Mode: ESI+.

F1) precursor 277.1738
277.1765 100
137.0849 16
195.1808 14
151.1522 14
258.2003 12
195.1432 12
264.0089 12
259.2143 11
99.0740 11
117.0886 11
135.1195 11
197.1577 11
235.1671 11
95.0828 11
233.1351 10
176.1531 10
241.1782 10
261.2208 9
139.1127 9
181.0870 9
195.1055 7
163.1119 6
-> Tentative composition C15H26NaO3+. A better scan would help confirm this. tR 4.8 min.

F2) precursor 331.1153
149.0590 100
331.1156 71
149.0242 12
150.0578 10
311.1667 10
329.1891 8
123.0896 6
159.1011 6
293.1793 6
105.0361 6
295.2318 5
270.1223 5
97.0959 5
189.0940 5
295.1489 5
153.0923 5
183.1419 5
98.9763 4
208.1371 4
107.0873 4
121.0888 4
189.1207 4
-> Ion C18H19O6+, likely [M+H]+ of C18H18O6; structure open. A better scan would help confirm this. tR 4.3 min.
Fragment ions: 107.0873 = C8H11+; 149.0242 = C8H5O3+; 149.0590 = C9H9O2+; 153.0923 = C9H13O2+; 331.1156 = C18H19O6+ precursor

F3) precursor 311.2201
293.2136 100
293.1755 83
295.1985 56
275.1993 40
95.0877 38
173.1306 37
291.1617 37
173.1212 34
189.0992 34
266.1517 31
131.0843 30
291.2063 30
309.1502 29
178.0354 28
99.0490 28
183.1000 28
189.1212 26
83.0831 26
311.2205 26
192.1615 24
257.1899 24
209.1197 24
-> Tentative composition C18H31O4+. Much of the strong signal is not assigned to this ion. tR 4.4 min.

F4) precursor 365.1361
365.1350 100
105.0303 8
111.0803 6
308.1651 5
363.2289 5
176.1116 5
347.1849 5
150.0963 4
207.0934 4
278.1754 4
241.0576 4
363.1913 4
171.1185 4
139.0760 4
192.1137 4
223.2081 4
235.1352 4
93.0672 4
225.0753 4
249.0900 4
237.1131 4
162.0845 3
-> Ion formula C20H22NaO5+; adduct and structure open. Another ion of the same compound would help confirm this. tR 4.4 min.

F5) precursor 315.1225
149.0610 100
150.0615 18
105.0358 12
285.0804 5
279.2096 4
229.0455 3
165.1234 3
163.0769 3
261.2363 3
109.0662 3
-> Likely Diethylene glycol dibenzoate, O=C(OCCOCCOC(=O)c1ccccc1)c1ccccc1 (C18H18O5, [M+H]+). A better scan would help confirm this. tR 4.8 min.
Candidates for C18H18O5 [M+H]+, with the chance of each: Diethylene glycol dibenzoate, O=C(OCCOCCOC(=O)c1ccccc1)c1ccccc1: 0.87; something else: 0.13
Fragment ions: 149.0610 = C9H9O2+ (piece *CCOC(=O)c1ccccc1)

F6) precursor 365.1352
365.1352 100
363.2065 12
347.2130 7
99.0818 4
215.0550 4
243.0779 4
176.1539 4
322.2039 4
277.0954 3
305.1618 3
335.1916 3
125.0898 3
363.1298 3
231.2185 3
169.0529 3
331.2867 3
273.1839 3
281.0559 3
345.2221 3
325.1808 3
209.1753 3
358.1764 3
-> Ion formula C20H22NaO5+; adduct and structure open. Another ion of the same compound would help confirm this. tR 5.0 min.

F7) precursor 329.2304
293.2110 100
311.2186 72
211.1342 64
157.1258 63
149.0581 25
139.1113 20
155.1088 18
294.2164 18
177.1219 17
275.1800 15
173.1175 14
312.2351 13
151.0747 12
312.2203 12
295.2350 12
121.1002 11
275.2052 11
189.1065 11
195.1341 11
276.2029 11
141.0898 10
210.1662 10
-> Ion C18H33O5+, likely [M+H]+ of C18H32O5; structure open. tR 4.5 min.
Fragment ions: 121.1002 = C9H13+; 139.1113 = C9H15O+; 141.0898 = C8H13O2+; 149.0581 = C9H9O2+; 151.0747 = C9H11O2+; 173.1175 = C9H17O3+; 211.1342 = C12H19O3+; 293.2110 = C18H29O3+ (loss of 2 H2O); 311.2186 = C18H31O4+ (loss of H2O)

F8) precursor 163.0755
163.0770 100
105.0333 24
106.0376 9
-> [M+H]+ of C10H10O2; best candidate, uncertain: Benzoylacetone, CC(=O)CC(=O)c1ccccc1. tR 4.7 min.
Candidates for C10H10O2 [M+H]+, with the chance of each: Benzoylacetone, CC(=O)CC(=O)c1ccccc1: 0.50; Allyl benzoate, C=CCOC(=O)c1ccccc1: 0.14; something else: 0.36
Fragment ions: 105.0333 = C7H5O+ (loss of C3H6O); 163.0770 = C10H11O2+ precursor

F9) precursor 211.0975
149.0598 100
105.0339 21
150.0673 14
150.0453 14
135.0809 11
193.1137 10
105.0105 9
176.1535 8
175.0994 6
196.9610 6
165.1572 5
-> Likely 2-(2-Hydroxyethoxy)ethyl benzoate, O=C(OCCOCCO)c1ccccc1 (C11H14O4, [M+H]+). Class: Benzene and substituted derivatives. A better scan would help confirm this. tR 5.0 min.
Candidates for C11H14O4 [M+H]+, with the chance of each: 2-(2-Hydroxyethoxy)ethyl benzoate, O=C(OCCOCCO)c1ccccc1: 0.76; something else: 0.24
Fragment ions: 105.0339 = C7H5O+ benzoyl; 135.0809 = C9H11O+ (loss of C2H4O3); 149.0598 = C9H9O2+ (piece *CCOC(=O)c1ccccc1)

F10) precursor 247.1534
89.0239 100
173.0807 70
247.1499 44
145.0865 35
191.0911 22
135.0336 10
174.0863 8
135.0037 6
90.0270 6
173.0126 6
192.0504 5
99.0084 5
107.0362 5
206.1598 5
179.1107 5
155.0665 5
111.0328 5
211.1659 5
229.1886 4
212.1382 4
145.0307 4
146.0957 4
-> Ion C12H23O5+, likely [M+H]+ of C12H22O5; structure open. A better scan would help confirm this. tR 4.8 min.
Candidates for C12H22O5 [M+H]+, with the chance of each: dibutyl (s)-malate, CCCCOC(=O)CC(O)C(=O)OCCCC: 0.17; butyl 2-(2-butoxy-2-oxoethoxy)acetate, CCCCOC(=O)COCC(=O)OCCCC: 0.05; something else: 0.78
Fragment ions: 89.0239 = C3H5O3+; 99.0084 = C4H3O3+; 145.0865 = C7H13O3+; 173.0807 = C8H13O4+ (loss of C4H10O); 191.0911 = C8H15O5+ (loss of C4H8)

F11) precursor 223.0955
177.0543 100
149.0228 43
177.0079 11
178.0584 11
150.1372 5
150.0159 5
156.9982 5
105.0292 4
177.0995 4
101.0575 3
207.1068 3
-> Likely Diethyl phthalate, CCOC(=O)c1ccccc1C(=O)OCC (C12H14O4, [M+H]+). A better scan would help confirm this. tR 4.7 min.
Candidates for C12H14O4 [M+H]+, with the chance of each: Diethyl phthalate, CCOC(=O)c1ccccc1C(=O)OCC: 0.71; 3,3-diethoxy-2-benzofuran-1-one, CCOC1(OCC)OC(=O)c2ccccc21: 0.05; something else: 0.24
Fragment ions: 149.0228 = C8H5O3+ (loss of C4H10O); 177.0543 = C10H9O3+ (loss of C2H6O)

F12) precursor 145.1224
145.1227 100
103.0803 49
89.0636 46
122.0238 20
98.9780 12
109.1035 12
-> Ion formula C8H17O2+; adduct and structure open. A better scan would help confirm this. tR 4.6 min.

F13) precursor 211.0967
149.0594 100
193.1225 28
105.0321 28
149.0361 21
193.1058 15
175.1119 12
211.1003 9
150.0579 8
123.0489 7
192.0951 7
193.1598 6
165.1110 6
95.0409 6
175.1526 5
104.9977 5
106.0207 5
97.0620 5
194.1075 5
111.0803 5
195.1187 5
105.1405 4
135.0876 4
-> Likely 2-(2-Hydroxyethoxy)ethyl benzoate, O=C(OCCOCCO)c1ccccc1 (C11H14O4, [M+H]+). Class: Benzene and substituted derivatives. A better scan would help confirm this. tR 4.4 min.
Candidates for C11H14O4 [M+H]+, with the chance of each: 2-(2-Hydroxyethoxy)ethyl benzoate, O=C(OCCOCCO)c1ccccc1: 0.77; something else: 0.23
Fragment ions: 105.0321 = C7H5O+ benzoyl; 111.0803 = C7H11O+; 149.0594 = C9H9O2+ (piece *CCOC(=O)c1ccccc1)

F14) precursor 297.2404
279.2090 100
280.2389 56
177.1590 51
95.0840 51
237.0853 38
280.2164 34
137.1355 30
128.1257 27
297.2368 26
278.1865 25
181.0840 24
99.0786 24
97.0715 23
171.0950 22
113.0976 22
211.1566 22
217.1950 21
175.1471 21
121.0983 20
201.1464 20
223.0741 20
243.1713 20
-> Tentative composition C18H33O3+. A better scan would help confirm this. Much of the strong signal is not assigned to this ion. tR 4.9 min.

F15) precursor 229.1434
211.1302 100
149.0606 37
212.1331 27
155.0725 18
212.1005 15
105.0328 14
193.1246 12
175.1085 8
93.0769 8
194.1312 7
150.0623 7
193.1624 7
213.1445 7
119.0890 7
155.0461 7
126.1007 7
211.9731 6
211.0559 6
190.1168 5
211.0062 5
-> Tentative composition C12H21O4+. A better scan would help confirm this. tR 4.4 min.

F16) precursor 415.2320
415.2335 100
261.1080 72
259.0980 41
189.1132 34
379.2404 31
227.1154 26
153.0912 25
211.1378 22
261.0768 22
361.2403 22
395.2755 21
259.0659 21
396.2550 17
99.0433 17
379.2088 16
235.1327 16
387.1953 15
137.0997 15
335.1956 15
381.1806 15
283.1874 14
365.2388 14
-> Tentative composition C21H35O8+. Another ion of the same compound would help confirm this. Much of the strong signal is not assigned to this ion. tR 4.3 min.

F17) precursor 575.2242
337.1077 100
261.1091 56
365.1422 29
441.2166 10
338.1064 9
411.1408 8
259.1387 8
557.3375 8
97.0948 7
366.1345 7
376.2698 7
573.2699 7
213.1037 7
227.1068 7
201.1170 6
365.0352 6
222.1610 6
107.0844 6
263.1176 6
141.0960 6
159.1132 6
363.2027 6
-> Ion C31H36NaO9+, likely [M+Na]+ of C31H36O9; structure open. A better scan would help confirm this. tR 4.7 min.
Fragment ions: 261.1091 = C13H18NaO4+; 365.1422 = C22H21O5+

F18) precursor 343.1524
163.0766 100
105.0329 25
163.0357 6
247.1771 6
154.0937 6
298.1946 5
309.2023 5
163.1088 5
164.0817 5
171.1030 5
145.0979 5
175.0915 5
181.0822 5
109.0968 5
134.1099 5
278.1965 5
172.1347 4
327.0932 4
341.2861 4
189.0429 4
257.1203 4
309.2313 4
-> [M+H]+ of C20H22O5; best candidate, uncertain: Di(propylene glycol) dibenzoate, CC(COCC(C)OC(=O)c1ccccc1)OC(=O)c1ccccc1. tR 4.6 min.
Candidates for C20H22O5 [M+H]+, with the chance of each: Di(propylene glycol) dibenzoate, CC(COCC(C)OC(=O)c1ccccc1)OC(=O)c1ccccc1: 0.54; 2-(2-benzoyloxypropoxy)propyl benzoate, CC(COC(=O)c1ccccc1)OCC(C)OC(=O)c1ccccc1: 0.09; 3-(3-benzoyloxypropoxy)propyl benzoate, O=C(OCCCOCCCOC(=O)c1ccccc1)c1ccccc1: 0.05; something else: 0.32
Fragment ions: 105.0329 = C7H5O+; 163.0766 = C10H11O2+; 171.1030 = C9H15O3+; 257.1203 = C16H17O3+ (loss of C4H6O2)

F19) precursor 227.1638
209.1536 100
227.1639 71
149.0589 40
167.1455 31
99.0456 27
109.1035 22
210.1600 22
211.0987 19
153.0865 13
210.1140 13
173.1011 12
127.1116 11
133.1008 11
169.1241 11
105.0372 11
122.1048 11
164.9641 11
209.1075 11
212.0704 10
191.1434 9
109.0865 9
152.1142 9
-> Ion C13H23O3+, likely [M+H]+ of C13H22O3; structure open. tR 4.2 min.

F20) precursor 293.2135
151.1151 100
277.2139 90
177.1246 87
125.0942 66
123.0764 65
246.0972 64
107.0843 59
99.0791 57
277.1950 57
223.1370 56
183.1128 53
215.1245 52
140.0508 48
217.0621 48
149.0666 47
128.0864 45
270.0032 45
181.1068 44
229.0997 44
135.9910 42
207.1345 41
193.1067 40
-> Tentative composition C18H29O3+. A better scan would help confirm this. Much of the strong signal is not assigned to this ion. tR 4.4 min.

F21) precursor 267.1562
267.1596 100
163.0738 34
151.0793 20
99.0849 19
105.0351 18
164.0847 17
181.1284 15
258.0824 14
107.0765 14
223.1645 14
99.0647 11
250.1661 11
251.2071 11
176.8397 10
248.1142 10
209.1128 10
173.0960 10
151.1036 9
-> Tentative composition C15H23O4+. A better scan would help confirm this. tR 4.9 min.

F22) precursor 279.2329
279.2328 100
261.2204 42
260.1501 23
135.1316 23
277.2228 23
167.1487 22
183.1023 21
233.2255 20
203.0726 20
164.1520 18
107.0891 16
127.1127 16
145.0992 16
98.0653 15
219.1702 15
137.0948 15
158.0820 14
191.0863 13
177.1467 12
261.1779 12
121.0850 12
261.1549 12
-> Ion formula C18H31O2+; adduct and structure open. A better scan would help confirm this. Much of the strong signal is not assigned to this ion. tR 4.9 min.

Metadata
Species: Homo sapiens
Instrument: maXis
Preparation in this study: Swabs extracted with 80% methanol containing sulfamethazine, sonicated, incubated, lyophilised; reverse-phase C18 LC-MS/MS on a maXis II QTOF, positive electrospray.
Extract: 80% methanol
Treatment: decomposition of donor body outdoors
Clinical group: deceased
Method: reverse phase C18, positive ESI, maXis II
Material: skin swab
Title: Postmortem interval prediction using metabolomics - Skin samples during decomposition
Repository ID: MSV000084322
